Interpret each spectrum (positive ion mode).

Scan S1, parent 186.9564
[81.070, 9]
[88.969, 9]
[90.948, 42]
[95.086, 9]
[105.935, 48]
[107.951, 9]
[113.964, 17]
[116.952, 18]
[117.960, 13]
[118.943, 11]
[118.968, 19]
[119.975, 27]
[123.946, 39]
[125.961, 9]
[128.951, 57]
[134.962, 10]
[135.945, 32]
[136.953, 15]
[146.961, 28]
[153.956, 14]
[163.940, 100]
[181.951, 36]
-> Reads as inorganic or metal-containing ion. Confidence 0.80. Observed at 29 s.

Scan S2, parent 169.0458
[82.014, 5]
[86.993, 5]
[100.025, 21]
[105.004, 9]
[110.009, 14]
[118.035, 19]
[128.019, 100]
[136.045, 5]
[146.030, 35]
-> Probably not a sample metabolite as such: magnesium adduct ion, MgC5H9N2O3+. Confidence 0.93. Observed at 32 s.

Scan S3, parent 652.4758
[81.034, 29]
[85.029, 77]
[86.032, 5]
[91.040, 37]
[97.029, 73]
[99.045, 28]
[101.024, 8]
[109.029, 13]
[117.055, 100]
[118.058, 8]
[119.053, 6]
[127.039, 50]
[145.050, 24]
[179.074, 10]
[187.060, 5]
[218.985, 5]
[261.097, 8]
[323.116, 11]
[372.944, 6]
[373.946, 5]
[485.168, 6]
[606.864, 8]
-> Fragments with one fitting formula: 127.039 C6H7O3+, 117.055 C5H9O3+, 109.029 C6H5O2+, 101.024 C4H5O3+, 99.045 C5H7O2+, 97.029 C5H5O2+, 91.040 C3H7O3+, 85.029 C4H5O2+, 81.034 C5H5O+. Candidate ion formulas, none certain: C37H66NO8+ 0.24. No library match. Observed at 32 s.

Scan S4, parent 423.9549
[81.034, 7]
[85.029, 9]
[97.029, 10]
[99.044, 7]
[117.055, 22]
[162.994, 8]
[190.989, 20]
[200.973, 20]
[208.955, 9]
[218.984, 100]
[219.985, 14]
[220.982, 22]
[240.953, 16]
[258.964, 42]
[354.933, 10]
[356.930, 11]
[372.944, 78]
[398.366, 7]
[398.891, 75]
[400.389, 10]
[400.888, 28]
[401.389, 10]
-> Reads as inorganic or metal-containing ion. Confidence 0.80. Observed at 34 s.

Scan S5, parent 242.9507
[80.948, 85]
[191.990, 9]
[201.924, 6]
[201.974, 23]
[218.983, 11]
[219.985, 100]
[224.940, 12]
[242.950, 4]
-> Reads as inorganic or metal-containing ion. Confidence 0.80. Observed at 35 s.

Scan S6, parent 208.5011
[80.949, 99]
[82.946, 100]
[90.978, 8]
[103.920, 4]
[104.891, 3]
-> Reads as inorganic or metal-containing ion. Confidence 0.80. Observed at 35 s.

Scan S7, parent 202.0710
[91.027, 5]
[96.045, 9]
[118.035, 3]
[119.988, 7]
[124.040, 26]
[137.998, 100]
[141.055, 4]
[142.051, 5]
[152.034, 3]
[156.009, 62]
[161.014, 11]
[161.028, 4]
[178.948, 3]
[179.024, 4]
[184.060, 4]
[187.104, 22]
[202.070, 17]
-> Tentative composition C8H12NO5+. Much of the strong signal is not assigned to this ion. Observed at 38 s.

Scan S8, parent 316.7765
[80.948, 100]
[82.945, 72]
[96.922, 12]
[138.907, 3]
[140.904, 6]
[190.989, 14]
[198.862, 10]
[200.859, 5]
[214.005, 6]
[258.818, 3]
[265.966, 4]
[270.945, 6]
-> Reads as inorganic or metal-containing ion. Confidence 0.80. Observed at 43 s.

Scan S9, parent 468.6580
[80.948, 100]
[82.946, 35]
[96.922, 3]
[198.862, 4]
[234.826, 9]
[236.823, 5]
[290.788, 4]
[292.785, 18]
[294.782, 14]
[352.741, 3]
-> Reads as inorganic or metal-containing ion. Confidence 0.80. Observed at 47 s.

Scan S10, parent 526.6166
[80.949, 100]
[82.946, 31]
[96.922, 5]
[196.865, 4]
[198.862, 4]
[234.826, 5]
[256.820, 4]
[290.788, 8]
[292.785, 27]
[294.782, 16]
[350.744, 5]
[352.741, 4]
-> Reads as inorganic or metal-containing ion. Confidence 0.80. Observed at 49 s.

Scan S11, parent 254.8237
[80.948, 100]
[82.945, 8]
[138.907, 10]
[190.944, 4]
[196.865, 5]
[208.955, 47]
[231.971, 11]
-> Reads as inorganic or metal-containing ion. Confidence 0.80. Observed at 51 s.

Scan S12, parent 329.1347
[80.949, 10]
[82.946, 3]
[84.081, 3] C5H10N+
[96.922, 2]
[129.102, 2] C6H13N2O+
[141.102, 3] C7H13N2O+
[169.097, 3] C8H13N2O2+
[187.108, 2] C8H15N2O3+
[197.092, 5] C9H13N2O3+
[225.123, 3] C11H17N2O3+
[233.092, 3] C12H13N2O3+ (loss of C2H8O4)
[239.103, 4] C11H15N2O4+ (loss of C3H6O3)
[241.082, 2] C10H13N2O5+ (loss of C4H8O2)
[252.111, 2] C12H16N2O4+•
[268.105, 5] C12H16N2O5+•
[269.113, 4] C12H17N2O5+ (loss of C2H4O2)
[270.121, 3] C12H18N2O5+•
[283.093, 8] C12H15N2O6+ (loss of C2H6O)
[283.129, 11] C13H19N2O5+ (loss of CH2O2)
[296.100, 5] C13H16N2O6+•
[314.111, 7] C13H18N2O7+•
[329.134, 100] precursor
-> [M+H]+ of C14H20N2O7; best candidate, uncertain: CC=C(NC1=C(OC)C(=NCC(=O)O)CC(O)(CO)C1)C(=O)O. Confidence 0.55. Observed at 53 s.
Possible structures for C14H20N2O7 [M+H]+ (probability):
- CC=C(NC1=C(OC)C(=NCC(=O)O)CC(O)(CO)C1)C(=O)O, p=0.55
- COC1=C(NCC(=O)O)CC(=CO)C=C1NC(C(=O)O)C(C)O, p=0.09
- none of these, p=0.36

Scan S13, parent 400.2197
[80.948, 5]
[84.045, 7] C4H6NO+
[84.081, 18] C5H10N+
[86.097, 11] C5H12N+
[110.072, 11] C5H8N3+
[115.087, 17] C5H11N2O+
[129.102, 14] C6H13N2O+
[141.102, 73] C7H13N2O+
[143.082, 20] C6H11N2O2+
[155.081, 8] C7H11N2O2+
[161.092, 7] C6H13N2O3+
[169.097, 100] C8H13N2O2+
[169.133, 6] C9H17N2O+
[187.108, 22] C8H15N2O3+
[222.124, 7] C11H16N3O2+
[232.130, 5] C9H18N3O4+
[240.134, 55] C11H18N3O3+
[258.145, 22] C11H20N3O4+
[283.176, 12] C13H23N4O3+
[311.171, 26] C14H23N4O4+ (loss of C3H7NO2)
[329.182, 18] C14H25N4O5+ (loss of C3H5NO)
[400.218, 32] precursor
-> Tentative composition C17H30N5O6+. Confidence 0.60. Observed at 58 s.

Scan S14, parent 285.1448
[84.045, 7] C4H6NO+
[84.081, 11] C5H10N+
[86.097, 16] C5H12N+
[110.072, 18]
[116.071, 10] C5H10NO2+
[117.074, 4]
[129.102, 8] C6H13N2O+
[136.076, 4] C8H10NO+
[141.102, 10] C7H13N2O+
[142.106, 9]
[156.077, 9]
[169.097, 8] C8H13N2O2+
[170.101, 10]
[195.113, 3] C10H15N2O2+ (loss of C3H6O3)
[197.092, 29] C9H13N2O3+ (loss of C4H8O2)
[214.127, 3]
[226.131, 14] C11H18N2O3+•
[241.082, 18] C10H13N2O5+ (loss of C3H8)
[244.130, 4]
[245.113, 6] C10H17N2O5+ (loss of C3H4)
[270.121, 17] C12H18N2O5+•
[285.144, 100] precursor
-> [M+H]+ of C13H20N2O5; best candidate, uncertain: Palythene, CC=CNC1=C(OC)C(=NCC(=O)O)CC(O)(CO)C1. Class: Carboxylic acids and derivatives. Confidence 0.62. Observed at 62 s.
Possible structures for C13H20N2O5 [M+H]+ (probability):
- Palythene, CC=CNC1=C(OC)C(=NCC(=O)O)CC(O)(CO)C1, p=0.62
- none of these, p=0.38

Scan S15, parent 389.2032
[84.045, 19] C4H6NO+
[84.081, 84] C5H10N+
[86.097, 43] C5H12N+
[102.055, 11] C4H8NO2+
[129.066, 6] C5H9N2O2+
[129.102, 100] C6H13N2O+
[130.050, 23] C5H8NO3+
[143.118, 7] C7H15N2O+
[147.076, 27] C5H11N2O3+
[148.060, 9] C5H10NO4+
[157.134, 10] C8H17N2O+
[171.149, 11] C9H19N2O+
[173.092, 6] C7H13N2O3+
[196.144, 6] C10H18N3O+
[197.129, 17] C10H17N2O2+
[201.087, 9] C8H13N2O4+
[201.123, 7] C9H17N2O3+
[215.139, 10] C10H19N2O3+
[222.124, 8] C11H16N3O2+
[240.134, 27] C11H18N3O3+
[243.134, 10] C11H19N2O4+
[258.144, 7] C11H20N3O4+
-> Tentatively Gln-Leu-Glu, CC(C)CC(NC(=O)C(N)CCC(N)=O)C(=O)NC(CCC(=O)O)C(=O)O or a related isomer (C16H28N4O7, [M+H]+). Class: Polypeptides. Confidence 0.52. Observed at 63 s.

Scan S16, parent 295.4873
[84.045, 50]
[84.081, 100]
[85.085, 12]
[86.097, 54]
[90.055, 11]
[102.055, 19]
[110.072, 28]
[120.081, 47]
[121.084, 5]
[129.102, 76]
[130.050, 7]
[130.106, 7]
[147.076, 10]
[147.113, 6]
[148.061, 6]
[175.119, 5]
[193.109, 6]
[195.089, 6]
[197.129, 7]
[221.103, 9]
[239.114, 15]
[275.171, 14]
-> Fragments with one fitting formula: 90.055 C3H8NO2+, 86.097 C5H12N+, 84.081 C5H10N+, 84.045 C4H6NO+. Formula: undetermined. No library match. Observed at 70 s.

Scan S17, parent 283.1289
[84.045, 11] C4H6NO+
[84.081, 10] C5H10N+
[86.097, 8] C5H12N+
[89.060, 4]
[99.045, 5] C5H7O2+
[101.071, 6] C4H9N2O+
[110.072, 7]
[113.071, 5] C5H9N2O+
[119.049, 5] C8H7O+
[120.081, 12] C8H10N+
[123.044, 5] C7H7O2+
[129.103, 8] C6H13N2O+
[136.076, 52] C8H10NO+
[147.044, 5] C9H7O2+
[165.055, 47] C9H9O3+
[175.119, 3]
[182.081, 100] C9H12NO3+
[192.102, 3]
[219.113, 4]
[237.123, 25] C12H17N2O3+ (loss of CH2O2)
[265.118, 14] C13H17N2O4+ (loss of H2O)
[283.129, 45] precursor
-> Tentatively Thr-Tyr, CC(O)C(N)C(=O)NC(Cc1ccc(O)cc1)C(=O)O or a related isomer (C13H18N2O5, [M+H]+). Confidence 0.66. Observed at 76 s.
Possible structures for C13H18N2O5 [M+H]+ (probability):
- Thr-Tyr, CC(O)C(N)C(=O)NC(Cc1ccc(O)cc1)C(=O)O, p=0.66
- none of these, p=0.34

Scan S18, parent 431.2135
[84.045, 14] C4H6NO+
[84.081, 36] C5H10N+
[86.097, 34] C5H12N+
[101.071, 11] C4H9N2O+
[110.072, 12] C5H8N3+
[116.071, 12] C5H10NO2+
[120.081, 11] C8H10N+
[129.103, 34] C6H13N2O+
[143.118, 12] C7H15N2O+
[171.113, 94] C8H15N2O2+
[173.129, 81] C8H17N2O2+
[181.097, 100] C9H13N2O2+
[183.113, 16] C9H15N2O2+
[185.092, 12] C8H13N2O3+
[199.108, 84] C9H15N2O3+
[201.123, 38] C9H17N2O3+
[231.098, 10] C9H15N2O5+
[233.113, 33] C9H17N2O5+
[280.165, 40] C14H22N3O3+
[298.176, 13] C14H24N3O4+
[334.163, 10]
[431.214, 65] precursor
-> Tentative composition C18H31N4O8+. Confidence 0.83. Observed at 80 s.

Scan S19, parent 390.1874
[84.045, 37] C4H6NO+
[84.081, 10] C5H10N+
[86.097, 100] C5H12N+
[87.100, 6]
[102.055, 32] C4H8NO2+
[110.072, 12] C5H8N3+
[120.081, 8] C8H10N+
[129.066, 16] C5H9N2O2+
[129.102, 8] C6H13N2O+
[130.050, 25] C5H8NO3+
[141.066, 4] C6H9N2O2+
[148.061, 70] C5H10NO4+
[166.086, 5] C9H12NO2+
[170.117, 6] C9H16NO2+
[197.129, 50] C10H17N2O2+
[215.139, 76] C10H19N2O3+
[225.123, 11] C11H17N2O3+
[241.082, 8] C10H13N2O5+
[243.134, 30] C11H19N2O4+
[259.092, 15] C10H15N2O6+
[277.170, 5]
[390.188, 4] precursor
-> Tentatively Leu-Glu-Glu, CC(C)CC(N)C(=O)NC(CCC(=O)O)C(=O)NC(CCC(=O)O)C(=O)O or a related isomer (C16H27N3O8, [M+H]+). Confidence 0.52. Observed at 83 s.
Possible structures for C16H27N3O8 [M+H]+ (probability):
- Leu-Glu-Glu, CC(C)CC(N)C(=O)NC(CCC(=O)O)C(=O)NC(CCC(=O)O)C(=O)O, p=0.40
- Ile-Glu-Glu, CCC(C)C(N)C(=O)NC(CCC(=O)O)C(=O)NC(CCC(=O)O)C(=O)O, p=0.06
- none of these, p=0.54

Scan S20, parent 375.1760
[84.045, 7] C4H6NO+
[86.097, 53] C5H12N+
[129.102, 7] C6H13N2O+
[130.050, 7] C5H8NO3+
[143.118, 32] C7H15N2O+
[145.097, 9] C6H13N2O2+
[157.134, 6] C8H17N2O+
[169.097, 9] C8H13N2O2+
[171.113, 14] C8H15N2O2+
[173.092, 13] C7H13N2O3+
[183.113, 7] C9H15N2O2+
[187.072, 8] C7H11N2O4+
[187.108, 8] C8H15N2O3+
[189.123, 10] C8H17N2O3+
[200.139, 25]
[201.123, 11] C9H17N2O3+
[205.082, 13] C7H13N2O5+
[228.135, 7]
[240.134, 7]
[243.134, 9] C11H19N2O4+
[287.124, 15] C12H19N2O6+ (loss of C4H8O2)
[375.176, 100] precursor
-> Tentative composition C16H27N2O8+. Confidence 0.61. Observed at 91 s.

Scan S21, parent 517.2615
[84.081, 19] C5H10N+
[86.097, 19] C5H12N+
[115.087, 23] C5H11N2O+
[129.102, 23] C6H13N2O+
[143.082, 37] C6H11N2O2+
[143.118, 12] C7H15N2O+
[147.076, 12] C5H11N2O3+
[159.076, 15] C6H11N2O3+
[161.092, 25] C6H13N2O3+
[169.097, 23] C8H13N2O2+
[187.071, 30] C7H11N2O4+
[187.108, 21] C8H15N2O3+
[215.103, 100] C9H15N2O4+
[241.118, 13] C11H17N2O4+
[258.108, 55] C10H16N3O5+
[286.140, 78] C12H20N3O5+
[311.171, 12]
[312.155, 11] C14H22N3O5+
[329.145, 47] C13H21N4O6+
[329.182, 11]
[357.177, 25] C15H25N4O6+
[428.213, 17] C18H30N5O7+ (loss of C3H7NO2)
-> Tentative composition C21H37N6O9+. This spectrum alone may not be enough to confirm it. Confidence 0.61. Observed at 94 s.

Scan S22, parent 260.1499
[84.045, 20] C4H6NO+
[84.081, 37] C5H10N+
[86.097, 26] C5H12N+
[101.071, 17]
[102.055, 5] C4H8NO2+
[112.076, 4]
[120.081, 100] C8H10N+
[129.066, 10]
[129.102, 57]
[132.102, 10] C6H14NO2+
[143.118, 19]
[155.100, 3]
[166.086, 11] C9H12NO2+ (loss of C3H10O3)
[171.113, 4]
[186.128, 8]
[205.097, 4]
[222.124, 3]
[226.155, 16]
[231.149, 4]
[237.147, 11]
[240.134, 5]
[260.148, 13] precursor
-> Tentative composition C12H22NO5+. This spectrum alone may not be enough to confirm it. Confidence 0.69. Observed at 113 s.

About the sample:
Species named by the depositors: Lingulodinium
Acquired on: Q Exactive
Material: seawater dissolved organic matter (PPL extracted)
Method: positive mode
Setting: coastal pier, red tide bloom
Title: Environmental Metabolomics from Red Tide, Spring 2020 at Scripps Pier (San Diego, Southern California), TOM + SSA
